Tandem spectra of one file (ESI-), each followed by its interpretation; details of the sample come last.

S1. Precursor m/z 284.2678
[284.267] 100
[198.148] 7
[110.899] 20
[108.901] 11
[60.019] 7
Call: Best ion formula, uncertain: C18H35O2-. What was isolated is the M+1 isotope of that ion. RT = 21.2 min Energy setting: 35.

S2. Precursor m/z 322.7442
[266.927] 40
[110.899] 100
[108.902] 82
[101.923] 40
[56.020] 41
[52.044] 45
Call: Reads as inorganic or metal-containing ion. RT = 21.2 min Energy setting: 35.

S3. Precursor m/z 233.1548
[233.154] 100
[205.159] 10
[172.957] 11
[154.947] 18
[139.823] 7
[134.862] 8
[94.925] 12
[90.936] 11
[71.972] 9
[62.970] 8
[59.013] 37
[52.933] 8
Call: Best ion formula, uncertain: C15H21O2-. This scan alone may not settle the call. RT = 21.2 min Energy setting: 35.

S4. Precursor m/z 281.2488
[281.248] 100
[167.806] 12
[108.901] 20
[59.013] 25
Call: Best ion formula, uncertain: C18H33O2-. RT = 21.2 min Energy setting: 35.

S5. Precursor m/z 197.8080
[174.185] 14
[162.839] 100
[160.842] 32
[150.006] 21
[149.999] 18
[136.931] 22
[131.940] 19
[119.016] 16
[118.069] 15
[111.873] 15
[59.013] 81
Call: Reads as inorganic or metal-containing ion. This scan alone may not settle the call. RT = 21.2 min Energy setting: 35.

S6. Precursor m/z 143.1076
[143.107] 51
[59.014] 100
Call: Likely formula C8H16O2 ([M-H]-, ion C8H15O2-). RT = 21.2 min Energy setting: 35.
Annotated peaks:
  59.014 C2H3O2- (loss of C6H12)
  143.107 C8H15O2- (precursor)
Ranked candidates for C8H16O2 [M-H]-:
  Hexyl acetate, CCCCCCOC(C)=O: 25%
  none of these: 75%

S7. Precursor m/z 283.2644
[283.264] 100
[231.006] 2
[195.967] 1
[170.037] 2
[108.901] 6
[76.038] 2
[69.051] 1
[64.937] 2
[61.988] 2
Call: Best ion formula, uncertain: C18H35O2-. RT = 21.2 min Energy setting: 35.

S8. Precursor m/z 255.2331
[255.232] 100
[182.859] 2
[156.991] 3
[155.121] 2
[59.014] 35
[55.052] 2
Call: Likely formula C16H32O2 ([M-H]-, ion C16H31O2-). RT = 21.2 min Energy setting: 35.
Annotated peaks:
  59.014 C2H3O2-
  255.232 C16H31O2- (precursor)
Ranked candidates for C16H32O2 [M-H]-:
  tetradecan-2-yl acetate, CCCCCCCCCCCCC(C)OC(C)=O: 9%
  Tetradecyl acetate, CCCCCCCCCCCCCCOC(C)=O: 7%
  tetradecan-6-yl acetate, CCCCCCCCC(CCCCC)OC(C)=O: 6%
  tetradecan-7-yl acetate, CCCCCCCC(CCCCCC)OC(C)=O: 6%
  none of these: 72%

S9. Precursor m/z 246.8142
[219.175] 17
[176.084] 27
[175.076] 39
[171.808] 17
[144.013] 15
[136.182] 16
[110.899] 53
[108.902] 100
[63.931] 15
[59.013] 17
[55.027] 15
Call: Reads as inorganic or metal-containing ion. This scan alone may not settle the call. The spectrum may be mixed. RT = 21.2 min Energy setting: 35.

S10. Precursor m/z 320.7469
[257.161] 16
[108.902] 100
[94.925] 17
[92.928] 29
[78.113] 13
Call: Reads as inorganic or metal-containing ion. This scan alone may not settle the call. RT = 21.2 min Energy setting: 35.

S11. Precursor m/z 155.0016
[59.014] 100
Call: Best ion formula, uncertain: C3H7O5S-. The call may need more than this one scan. RT = 21.2 min Energy setting: 35.
Annotated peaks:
  59.014 C2H3O2- (loss of CH4O3S)
Ranked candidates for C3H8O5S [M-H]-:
  LLQ, O=S(=O)(O)CC(O)CO: 45%
  2,2-dihydroxypropane-1-sulfonic acid, CC(O)(O)CS(=O)(=O)O: 3%
  none of these: 52%

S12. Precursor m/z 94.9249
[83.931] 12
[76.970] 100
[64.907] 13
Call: Reads as inorganic or metal-containing ion. This scan alone may not settle the call. RT = 21.2 min Energy setting: 35.

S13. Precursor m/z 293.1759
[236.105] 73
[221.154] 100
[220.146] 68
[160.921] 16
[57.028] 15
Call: Formula candidates: C17H25O4- 0.90. RT = 21.2 min Energy setting: 35.

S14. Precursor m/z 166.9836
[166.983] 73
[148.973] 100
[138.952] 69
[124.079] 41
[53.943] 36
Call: Reads as inorganic or metal-containing ion. RT = 21.2 min Energy setting: 35.

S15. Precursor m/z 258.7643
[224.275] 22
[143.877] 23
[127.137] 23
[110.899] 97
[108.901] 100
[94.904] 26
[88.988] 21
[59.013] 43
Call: Reads as inorganic or metal-containing ion. This scan alone may not settle the call. RT = 21.2 min Energy setting: 35.

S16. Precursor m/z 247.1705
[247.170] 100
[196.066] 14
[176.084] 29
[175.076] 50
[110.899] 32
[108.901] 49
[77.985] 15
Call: Best ion formula, uncertain: C16H23O2-. The spectrum may be mixed. RT = 21.2 min Energy setting: 35.

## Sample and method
Organism or sample type: Vibrio cholerae
MS platform: Thermo Fusion Orbitrap
Sample metadata: material: bacterial cells; genotype: wild type; strain: N16961 background; method: hilic neg; sample source: Bacterial origin
Dataset: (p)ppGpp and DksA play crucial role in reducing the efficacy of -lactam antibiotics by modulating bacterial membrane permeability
